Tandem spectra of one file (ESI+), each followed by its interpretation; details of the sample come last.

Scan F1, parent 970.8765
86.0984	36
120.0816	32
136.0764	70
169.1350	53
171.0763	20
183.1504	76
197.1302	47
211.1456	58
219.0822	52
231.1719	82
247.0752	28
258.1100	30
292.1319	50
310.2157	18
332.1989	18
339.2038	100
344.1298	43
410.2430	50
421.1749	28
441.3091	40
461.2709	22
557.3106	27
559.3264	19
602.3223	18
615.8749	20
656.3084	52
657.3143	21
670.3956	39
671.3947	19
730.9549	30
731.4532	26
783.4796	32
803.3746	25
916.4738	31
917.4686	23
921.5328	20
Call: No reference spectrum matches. No formula scored well. Small ions: 136.0764 C8H10NO+, 120.0816 C8H10N+. Possible markers: 136.0764 (tyrosine immonium), 120.0816 (phenylalanine immonium). Observed at 5.5 min.

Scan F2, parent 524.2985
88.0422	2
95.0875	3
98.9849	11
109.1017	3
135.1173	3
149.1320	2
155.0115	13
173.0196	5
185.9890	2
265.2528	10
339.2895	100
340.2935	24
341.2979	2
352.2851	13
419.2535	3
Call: A weak lead: LPS 18:1, C24H46NO9P, [M+H]+. Observed at 7.0 min.

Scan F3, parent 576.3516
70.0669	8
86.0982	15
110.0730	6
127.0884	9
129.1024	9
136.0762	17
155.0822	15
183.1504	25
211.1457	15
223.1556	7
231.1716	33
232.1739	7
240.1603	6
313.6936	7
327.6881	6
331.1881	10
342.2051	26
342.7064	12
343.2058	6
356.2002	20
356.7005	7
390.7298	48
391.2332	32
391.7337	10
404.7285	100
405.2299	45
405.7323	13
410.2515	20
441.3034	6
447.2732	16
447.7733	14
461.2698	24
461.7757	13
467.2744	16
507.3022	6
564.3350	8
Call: Best ion formula, uncertain: C28H46N7O6+. The call may need more than this one scan. Observed at 4.5 min.
Peak formulas, by exact mass: 129.1024 = C6H13N2O+ | 136.0762 = C8H10NO+ | 155.0822 = C7H11N2O2+ | 183.1504 = C10H19N2O+ | 211.1457 = C11H19N2O2+ | 231.1716 = C11H23N2O3+ | 240.1603 = C13H22NO3+ | 356.2002 = C22H28O4+• | 391.2332 = C15H31N6O6+ | 405.2299 = C23H33O6+ | 447.2732 = C22H35N6O4+ | 461.2698 = C26H33N6O2+

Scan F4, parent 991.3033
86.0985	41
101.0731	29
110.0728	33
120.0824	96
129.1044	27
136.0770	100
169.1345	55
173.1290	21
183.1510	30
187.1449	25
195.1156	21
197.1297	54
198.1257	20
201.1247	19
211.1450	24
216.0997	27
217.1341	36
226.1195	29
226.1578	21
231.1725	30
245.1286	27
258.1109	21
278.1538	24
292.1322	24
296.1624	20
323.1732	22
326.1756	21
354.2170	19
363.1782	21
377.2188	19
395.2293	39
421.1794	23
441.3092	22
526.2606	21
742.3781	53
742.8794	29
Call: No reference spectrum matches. No formula scored well. Small ions: 173.1290 C8H17N2O2+, 169.1345 C9H17N2O+. Observed at 5.3 min.

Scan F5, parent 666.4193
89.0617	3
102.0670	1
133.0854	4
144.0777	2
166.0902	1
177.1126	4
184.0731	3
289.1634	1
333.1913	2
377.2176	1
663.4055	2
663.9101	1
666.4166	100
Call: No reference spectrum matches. No formula scored well. Small ions: 144.0777 C5H10N3O2+, 102.0670 C3H8N3O+. Observed at 7.6 min.

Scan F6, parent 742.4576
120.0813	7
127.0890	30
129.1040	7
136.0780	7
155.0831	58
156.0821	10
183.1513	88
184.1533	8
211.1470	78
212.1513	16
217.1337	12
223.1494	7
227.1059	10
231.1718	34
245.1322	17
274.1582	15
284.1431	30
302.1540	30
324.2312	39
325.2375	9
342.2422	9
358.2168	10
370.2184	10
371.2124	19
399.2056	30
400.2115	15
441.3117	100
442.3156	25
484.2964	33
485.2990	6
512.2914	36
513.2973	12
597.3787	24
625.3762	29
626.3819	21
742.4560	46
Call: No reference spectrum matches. No formula scored well. Small ions: 156.0821 C11H10N+, 120.0813 C8H10N+. Observed at 4.7 min.

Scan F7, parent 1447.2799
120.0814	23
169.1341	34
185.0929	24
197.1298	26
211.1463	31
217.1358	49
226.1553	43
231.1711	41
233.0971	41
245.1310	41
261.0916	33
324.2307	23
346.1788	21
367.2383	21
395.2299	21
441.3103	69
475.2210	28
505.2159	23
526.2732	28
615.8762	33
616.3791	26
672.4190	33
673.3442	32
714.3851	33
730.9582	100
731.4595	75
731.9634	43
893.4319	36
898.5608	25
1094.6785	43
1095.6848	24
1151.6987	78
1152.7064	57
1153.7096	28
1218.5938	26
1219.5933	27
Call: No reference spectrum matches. No formula scored well. Small ions: 169.1341 C9H17N2O+, 120.0814 C8H10N+. Possible markers: 120.0814 (phenylalanine immonium). Observed at 5.4 min.

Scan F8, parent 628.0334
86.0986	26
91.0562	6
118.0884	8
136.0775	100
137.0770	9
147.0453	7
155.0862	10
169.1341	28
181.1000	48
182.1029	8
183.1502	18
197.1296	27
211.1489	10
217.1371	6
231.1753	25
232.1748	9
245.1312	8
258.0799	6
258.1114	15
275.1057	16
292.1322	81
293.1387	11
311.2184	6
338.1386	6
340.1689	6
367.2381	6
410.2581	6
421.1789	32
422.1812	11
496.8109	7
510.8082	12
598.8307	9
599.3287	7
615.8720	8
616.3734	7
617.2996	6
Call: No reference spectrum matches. No formula scored well. Small ions: 169.1341 C9H17N2O+, 155.0862 C12H11+. Observed at 4.9 min.

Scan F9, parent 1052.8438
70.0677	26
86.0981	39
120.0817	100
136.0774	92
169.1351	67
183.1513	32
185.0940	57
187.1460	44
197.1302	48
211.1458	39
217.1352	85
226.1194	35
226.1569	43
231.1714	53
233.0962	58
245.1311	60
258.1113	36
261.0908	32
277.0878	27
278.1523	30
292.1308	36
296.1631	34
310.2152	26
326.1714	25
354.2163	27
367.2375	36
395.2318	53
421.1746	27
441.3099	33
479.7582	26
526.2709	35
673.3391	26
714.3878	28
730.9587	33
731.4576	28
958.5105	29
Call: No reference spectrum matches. No formula scored well. Small ions: 120.0817 C8H10N+. Possible markers: 120.0817 (phenylalanine immonium). Observed at 5.4 min.

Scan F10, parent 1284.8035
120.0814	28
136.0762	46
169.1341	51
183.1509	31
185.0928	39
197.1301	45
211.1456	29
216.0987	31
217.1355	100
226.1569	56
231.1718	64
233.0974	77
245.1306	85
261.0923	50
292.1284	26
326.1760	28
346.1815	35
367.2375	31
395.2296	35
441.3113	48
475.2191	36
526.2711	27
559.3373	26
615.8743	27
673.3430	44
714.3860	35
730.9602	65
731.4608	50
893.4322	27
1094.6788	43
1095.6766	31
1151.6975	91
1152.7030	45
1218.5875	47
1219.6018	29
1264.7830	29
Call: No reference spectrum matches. No formula scored well. Small ions: 169.1341 C9H17N2O+, 136.0762 C8H10NO+, 120.0814 C8H10N+. Possible markers: 136.0762 (tyrosine immonium), 120.0814 (phenylalanine immonium). Observed at 5.4 min.

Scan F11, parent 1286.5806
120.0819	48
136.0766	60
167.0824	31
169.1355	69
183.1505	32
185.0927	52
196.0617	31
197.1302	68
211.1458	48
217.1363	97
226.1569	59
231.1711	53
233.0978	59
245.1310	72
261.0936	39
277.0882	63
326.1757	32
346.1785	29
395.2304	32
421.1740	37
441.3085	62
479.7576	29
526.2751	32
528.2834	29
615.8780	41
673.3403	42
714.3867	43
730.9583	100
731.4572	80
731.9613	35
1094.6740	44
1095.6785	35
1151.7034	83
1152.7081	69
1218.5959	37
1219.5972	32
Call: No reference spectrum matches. No formula scored well. Small ions: 167.0824 C8H11N2O2+, 136.0766 C8H10NO+, 120.0819 C8H10N+. Possible markers: 136.0766 (tyrosine immonium), 120.0819 (phenylalanine immonium). Observed at 5.4 min.

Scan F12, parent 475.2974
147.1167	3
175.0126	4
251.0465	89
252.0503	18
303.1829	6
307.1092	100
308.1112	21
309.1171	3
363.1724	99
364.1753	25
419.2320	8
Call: Best ion formula, uncertain: C28H44O4P+. Another ion of the same compound would help confirm this. Observed at 8.2 min.

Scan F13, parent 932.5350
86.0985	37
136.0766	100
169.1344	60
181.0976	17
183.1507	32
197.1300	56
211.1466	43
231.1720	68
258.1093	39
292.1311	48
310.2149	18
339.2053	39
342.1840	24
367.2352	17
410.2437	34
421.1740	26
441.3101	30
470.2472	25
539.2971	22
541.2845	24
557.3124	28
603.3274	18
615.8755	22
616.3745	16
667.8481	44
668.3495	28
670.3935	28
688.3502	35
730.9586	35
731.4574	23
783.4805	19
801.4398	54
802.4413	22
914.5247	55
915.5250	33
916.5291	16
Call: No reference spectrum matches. No formula scored well. Small ions: 169.1344 C9H17N2O+, 136.0766 C8H10NO+. Possible markers: 136.0766 (tyrosine immonium). Observed at 5.5 min.

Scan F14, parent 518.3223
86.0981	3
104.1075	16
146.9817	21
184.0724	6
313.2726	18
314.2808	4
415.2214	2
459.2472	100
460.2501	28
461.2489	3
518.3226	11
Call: Composition C24H50NNaO7P+; not identified further. Another ion of the same compound would help confirm this. Observed at 7.0 min.

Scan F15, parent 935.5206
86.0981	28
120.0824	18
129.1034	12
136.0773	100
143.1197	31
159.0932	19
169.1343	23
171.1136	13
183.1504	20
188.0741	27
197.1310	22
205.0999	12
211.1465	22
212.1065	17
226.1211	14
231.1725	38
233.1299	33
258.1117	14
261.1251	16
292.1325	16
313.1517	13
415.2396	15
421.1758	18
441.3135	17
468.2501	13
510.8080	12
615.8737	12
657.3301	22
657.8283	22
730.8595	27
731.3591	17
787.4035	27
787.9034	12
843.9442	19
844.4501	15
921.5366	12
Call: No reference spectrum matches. No formula scored well. Small ions: 171.1136 C8H15N2O2+, 169.1343 C9H17N2O+, 129.1034 C6H13N2O+. Observed at 5.2 min.

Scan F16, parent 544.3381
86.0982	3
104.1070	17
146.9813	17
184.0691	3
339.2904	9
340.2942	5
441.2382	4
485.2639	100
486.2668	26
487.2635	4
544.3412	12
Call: Composition C26H52NNaO7P+; not identified further. Observed at 7.2 min.

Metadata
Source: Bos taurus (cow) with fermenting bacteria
Acquired on: maXis
Extract: ethanol-water (19:1)
Material: milk with yogurt culture
Method: C18 reverse phase, positive ESI, maXis Impact
Brand: homemade (Horizon milk+Kroger yogurt)
Dataset: Sytem wide MS class 2018 Food group 4 milk yogurt
Keywords: yogurt, milk, food, GFOP
